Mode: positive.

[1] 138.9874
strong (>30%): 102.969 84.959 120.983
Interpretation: Likely inorganic or metal-containing ion. A better scan would help confirm this. Confidence 0.73. Observed at 147 s.

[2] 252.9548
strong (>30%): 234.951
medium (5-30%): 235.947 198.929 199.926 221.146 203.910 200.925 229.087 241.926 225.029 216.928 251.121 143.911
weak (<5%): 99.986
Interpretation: Likely inorganic or metal-containing ion. A better scan would help confirm this. Confidence 0.76. Observed at 151 s.

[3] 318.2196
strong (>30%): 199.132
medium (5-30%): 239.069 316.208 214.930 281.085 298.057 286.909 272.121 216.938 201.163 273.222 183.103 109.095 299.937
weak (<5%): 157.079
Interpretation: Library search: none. Formula candidates: C16H33NO3P+ (score 0.12, explains 37%). Observed at 158 s.

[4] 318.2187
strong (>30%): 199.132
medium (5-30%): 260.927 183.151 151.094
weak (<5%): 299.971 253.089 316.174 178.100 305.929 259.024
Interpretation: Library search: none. Formula candidates: C16H33NO3P+ (score 0.11, explains 30%). Observed at 161 s.

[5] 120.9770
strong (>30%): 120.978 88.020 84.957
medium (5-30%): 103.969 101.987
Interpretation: Likely inorganic or metal-containing ion. A better scan would help confirm this. Confidence 0.77. Observed at 165 s.

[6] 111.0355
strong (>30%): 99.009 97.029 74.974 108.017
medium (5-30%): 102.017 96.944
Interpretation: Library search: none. No formula scored well. Observed at 170 s.

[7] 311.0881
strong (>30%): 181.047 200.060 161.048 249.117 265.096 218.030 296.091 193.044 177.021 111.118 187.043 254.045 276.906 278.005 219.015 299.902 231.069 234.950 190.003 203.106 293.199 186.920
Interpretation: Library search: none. Formula candidates: C14H19N2O2S2+ (score 0.13, explains 67%). Small ions: 111.118 C8H15+. Observed at 174 s.

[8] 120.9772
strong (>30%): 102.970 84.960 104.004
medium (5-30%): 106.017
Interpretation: Likely inorganic or metal-containing ion. A better scan would help confirm this. Confidence 0.78. Observed at 191 s.

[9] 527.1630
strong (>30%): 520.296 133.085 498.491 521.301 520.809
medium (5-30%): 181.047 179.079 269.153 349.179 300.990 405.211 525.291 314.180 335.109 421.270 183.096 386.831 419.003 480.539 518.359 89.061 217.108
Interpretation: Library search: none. No formula scored well. Small ions: 89.061 C4H9O2+. Often a marker: 89.061 (polyethylene glycol unit); isomers are possible. Observed at 199 s.

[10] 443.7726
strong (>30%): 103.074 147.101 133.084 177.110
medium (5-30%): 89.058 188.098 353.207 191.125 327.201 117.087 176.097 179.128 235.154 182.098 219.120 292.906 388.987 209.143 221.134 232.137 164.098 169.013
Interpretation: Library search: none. No formula scored well. Small ions: 89.058 C4H9O2+. Often a marker: 89.058 (polyethylene glycol unit); isomers are possible. Observed at 211 s.

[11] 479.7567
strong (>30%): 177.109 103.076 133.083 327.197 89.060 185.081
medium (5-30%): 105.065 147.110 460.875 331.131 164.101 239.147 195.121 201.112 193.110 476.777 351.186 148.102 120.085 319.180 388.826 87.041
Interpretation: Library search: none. No formula scored well. Small ions: 105.065 C3H9N2O2+, 89.060 C4H9O2+. Often a marker: 89.060 (polyethylene glycol unit); isomers are possible. Observed at 216 s.

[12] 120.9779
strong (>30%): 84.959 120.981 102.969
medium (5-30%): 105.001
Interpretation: Likely inorganic or metal-containing ion. A better scan would help confirm this. Confidence 0.74. Observed at 231 s.

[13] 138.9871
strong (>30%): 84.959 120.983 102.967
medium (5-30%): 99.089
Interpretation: Likely inorganic or metal-containing ion. A better scan would help confirm this. Confidence 0.77. Observed at 235 s.

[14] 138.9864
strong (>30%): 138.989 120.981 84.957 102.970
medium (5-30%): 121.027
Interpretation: Likely inorganic or metal-containing ion. A better scan would help confirm this. Confidence 0.73. Observed at 238 s.

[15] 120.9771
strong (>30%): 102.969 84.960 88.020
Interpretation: Likely inorganic or metal-containing ion. A better scan would help confirm this. Confidence 0.78. Observed at 246 s.

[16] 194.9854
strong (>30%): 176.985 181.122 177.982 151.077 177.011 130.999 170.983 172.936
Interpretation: Likely inorganic or metal-containing ion. A better scan would help confirm this. Confidence 0.78. Observed at 247 s.

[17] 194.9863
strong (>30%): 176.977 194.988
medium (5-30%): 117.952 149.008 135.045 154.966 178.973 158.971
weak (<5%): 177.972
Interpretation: Likely inorganic or metal-containing ion. Confidence 0.80. Observed at 250 s.

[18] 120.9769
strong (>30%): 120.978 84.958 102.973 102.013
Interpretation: Likely inorganic or metal-containing ion. A better scan would help confirm this. Confidence 0.78. Observed at 253 s.

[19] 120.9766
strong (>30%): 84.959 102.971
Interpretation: Likely inorganic or metal-containing ion. A better scan would help confirm this. Confidence 0.73. Observed at 255 s.

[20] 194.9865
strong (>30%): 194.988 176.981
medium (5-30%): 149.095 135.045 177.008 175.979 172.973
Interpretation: Likely inorganic or metal-containing ion. A better scan would help confirm this. Confidence 0.77. Observed at 255 s.

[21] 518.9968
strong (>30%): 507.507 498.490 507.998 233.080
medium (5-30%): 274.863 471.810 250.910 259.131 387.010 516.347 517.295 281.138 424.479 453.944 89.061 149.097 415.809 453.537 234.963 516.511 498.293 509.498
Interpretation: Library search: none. No formula scored well. Small ions: 89.061 C4H9O2+. Often a marker: 89.061 (polyethylene glycol unit); isomers are possible. Observed at 260 s.

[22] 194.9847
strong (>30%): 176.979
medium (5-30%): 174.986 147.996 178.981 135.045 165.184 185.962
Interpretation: Likely inorganic or metal-containing ion. A better scan would help confirm this. Confidence 0.78. Observed at 260 s.

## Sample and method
Sample origin: Homo sapiens
Mass spectrometer: maXis
Study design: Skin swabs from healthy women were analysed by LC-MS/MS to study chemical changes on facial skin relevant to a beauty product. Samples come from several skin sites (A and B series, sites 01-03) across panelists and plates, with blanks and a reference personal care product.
Clinical group: healthy
Method: C18 reverse phase, ESI positive, maXis
Material: facial skin swab
Extract: ethanol-water 1:1
Study: Shiseido skin samples
